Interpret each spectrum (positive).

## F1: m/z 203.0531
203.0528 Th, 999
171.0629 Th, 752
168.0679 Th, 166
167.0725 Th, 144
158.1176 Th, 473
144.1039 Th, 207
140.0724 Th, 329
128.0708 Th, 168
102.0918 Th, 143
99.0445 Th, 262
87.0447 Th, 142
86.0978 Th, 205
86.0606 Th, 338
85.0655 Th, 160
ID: Tentative composition C7H8N4NaO2+. This ion alone may not settle the call. Retention time: 0.5 min.

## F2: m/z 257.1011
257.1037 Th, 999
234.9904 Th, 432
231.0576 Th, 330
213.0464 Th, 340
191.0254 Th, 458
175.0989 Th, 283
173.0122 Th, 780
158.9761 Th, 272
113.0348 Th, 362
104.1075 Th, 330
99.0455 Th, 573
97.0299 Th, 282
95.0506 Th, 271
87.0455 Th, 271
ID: Fragments with one fitting formula: 113.0348 C4H5N2O2+, 104.1075 C5H14NO+. Possible markers: 104.1075 (choline). Retention time: 0.5 min.

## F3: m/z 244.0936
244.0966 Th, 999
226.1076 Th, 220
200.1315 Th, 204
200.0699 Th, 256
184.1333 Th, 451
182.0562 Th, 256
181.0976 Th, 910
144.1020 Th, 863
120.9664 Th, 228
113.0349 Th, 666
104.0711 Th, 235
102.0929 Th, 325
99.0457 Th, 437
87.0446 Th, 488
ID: Fragments with one fitting formula: 144.1020 C7H14NO2+, 113.0349 C4H5N2O2+, 104.0711 C4H10NO2+, 87.0446 C4H7O2+. Retention time: 0.6 min.

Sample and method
Source given for the study: environmental samples
Instrument: Q-Exactive
Preparation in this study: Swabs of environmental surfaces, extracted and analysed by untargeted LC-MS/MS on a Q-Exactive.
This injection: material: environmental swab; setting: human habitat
Study: MS Human Habitat Group 2
Accession: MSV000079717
